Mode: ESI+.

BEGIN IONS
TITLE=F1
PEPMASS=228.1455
98.0660 16
99.0574 27
112.0760 18 C6H10NO+ (C3H8N4O lost)
125.0722 40 C6H9N2O+ (C3H9N3O lost)
138.1280 15
141.0661 36 C6H9N2O2+ (C3H9N3 lost)
141.1033 81 C7H13N2O+ (C2H5N3O lost)
142.1051 16
148.9355 21
154.0708 34 C5H8N5O+ (C4H10O lost)
166.9432 46
169.0989 81 C8H13N2O2+ (CH5N3 lost)
181.1329 26
184.9568 57
194.9397 27
202.9664 70
209.1266 100
210.1281 17
211.1179 16 C9H15N4O2+ (NH3 lost)
211.1445 41
212.9513 28
226.1510 17
END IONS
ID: Tentative composition C9H18N5O2+. This spectrum alone may not be enough to confirm it. (p = 0.71). Retention time: 1.3 min.
Ranked candidates for C9H17N5O2 [M+H]+: CC1NC(=O)C(CCCNC(=N)N)NC1=O (in silico): 10% | none of these: 90%

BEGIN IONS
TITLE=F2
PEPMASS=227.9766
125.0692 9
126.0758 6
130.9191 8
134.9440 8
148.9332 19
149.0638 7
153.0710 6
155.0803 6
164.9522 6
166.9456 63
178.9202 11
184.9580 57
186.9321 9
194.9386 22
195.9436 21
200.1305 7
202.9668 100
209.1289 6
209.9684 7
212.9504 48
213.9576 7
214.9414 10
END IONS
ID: Likely inorganic or metal-containing ion. (p = 0.80). Retention time: 3.0 min.

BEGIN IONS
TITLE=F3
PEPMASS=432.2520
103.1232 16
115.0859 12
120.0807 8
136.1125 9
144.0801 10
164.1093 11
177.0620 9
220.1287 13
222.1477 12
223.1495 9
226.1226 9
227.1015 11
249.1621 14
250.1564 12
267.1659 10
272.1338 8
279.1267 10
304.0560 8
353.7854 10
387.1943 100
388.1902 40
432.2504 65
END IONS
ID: Neutral losses: C2H7N to 387.1943. Fragments with one fitting formula: 115.0859 C5H11N2O+, 103.1232 C5H15N2+. Formula: undetermined. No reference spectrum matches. Retention time: 8.0 min.

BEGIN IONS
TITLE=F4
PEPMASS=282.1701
95.0831 5
107.0513 6
108.0529 3
109.0638 3
121.0671 12
123.0759 3
133.0672 3
133.1062 6
151.0767 100 C9H11O2+ (C6H13NO2 lost)
152.0742 5
155.0688 3
157.0220 3
163.9587 3
178.9058 3
195.0465 3
203.9479 3
214.9250 3
215.0254 3
242.1386 3
258.9658 3
263.0820 3
263.9019 12
END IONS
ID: Tentative composition C15H24NO4+. (p = 0.83). Retention time: 8.2 min.

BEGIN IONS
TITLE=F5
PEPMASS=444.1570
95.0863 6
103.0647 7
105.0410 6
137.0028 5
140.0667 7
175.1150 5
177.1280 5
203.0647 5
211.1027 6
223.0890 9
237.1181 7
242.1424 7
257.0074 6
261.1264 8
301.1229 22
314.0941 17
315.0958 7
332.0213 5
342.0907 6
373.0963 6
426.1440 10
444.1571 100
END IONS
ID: Neutral losses: H2O to 426.1440. Fragments with one fitting formula: 95.0863 C7H11+. Formula candidates: C22H26N3O5S+, score 0.21. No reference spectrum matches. Retention time: 9.2 min.

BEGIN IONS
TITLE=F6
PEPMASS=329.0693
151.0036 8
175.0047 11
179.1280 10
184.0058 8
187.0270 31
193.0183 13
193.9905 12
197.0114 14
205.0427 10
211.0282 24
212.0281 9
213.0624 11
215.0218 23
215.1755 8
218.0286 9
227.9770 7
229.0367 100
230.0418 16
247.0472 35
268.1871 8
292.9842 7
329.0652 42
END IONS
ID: Formula: undetermined. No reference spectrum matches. Retention time: 9.4 min.

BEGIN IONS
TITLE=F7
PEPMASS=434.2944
109.0134 10 C2H5O5+
109.1043 8
120.0135 30
138.0764 8 C4H12NO4+
161.0305 10
178.0651 10
179.0380 100 C6H11O4S+
182.1364 8
196.0624 24
235.1296 10
235.1651 9
237.1092 11
253.1741 9
256.2648 14 C16H34NO+ (C6H10O4S lost)
280.2689 10
304.1322 8
314.2630 8
326.2687 28 C19H36NO3+ (C3H8O2S lost)
332.1278 8
358.2410 15 C19H36NO3S+ (C3H8O2 lost)
376.3185 27
389.1873 8
END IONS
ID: Tentative composition C22H44NO5S+. (p = 0.58). Retention time: 12.8 min.
Ranked candidates for C22H43NO5S [M+H]+: CCCCCCCCCCCCCCCC(=O)NC(CSCC(O)CO)C(=O)O: 31% | CCCCCCCCCCCCCCCC(=O)NC(CSC(C)C(O)O)C(=O)O: 10% | none of these: 59%

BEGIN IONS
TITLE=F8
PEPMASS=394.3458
107.0652 2
126.0385 3
131.0068 1
134.0964 12 C9H12N+
165.0521 1
170.0956 2 C12H12N+
178.1332 1
221.0351 1
237.1144 3
251.1694 2
278.9818 1
294.1166 1
322.2525 23 C23H32N+ (C5H12 lost)
323.1823 1
323.2506 5
323.2811 1
335.2263 1
348.2203 2
351.2241 2
355.2571 2
392.3564 2
394.3474 100 C28H44N+ precursor
END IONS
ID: Tentatively DODPA, CC(C)(C)CC(C)(C)c1ccc(Nc2ccc(C(C)(C)CC(C)(C)C)cc2)cc1 or a related isomer (C28H43N, [M+H]+). Class: Benzene and substituted derivatives. (p = 0.64). Retention time: 13.9 min.
Ranked candidates for C28H43N [M+H]+: DODPA, CC(C)(C)CC(C)(C)c1ccc(Nc2ccc(C(C)(C)CC(C)(C)C)cc2)cc1: 43% | none of these: 57%

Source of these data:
Source given for the study: Colostethus panamansis
MS platform: maXis
Setting: ventral skin
Extract: ethyl acetate
Medium: R2A broth
Dataset: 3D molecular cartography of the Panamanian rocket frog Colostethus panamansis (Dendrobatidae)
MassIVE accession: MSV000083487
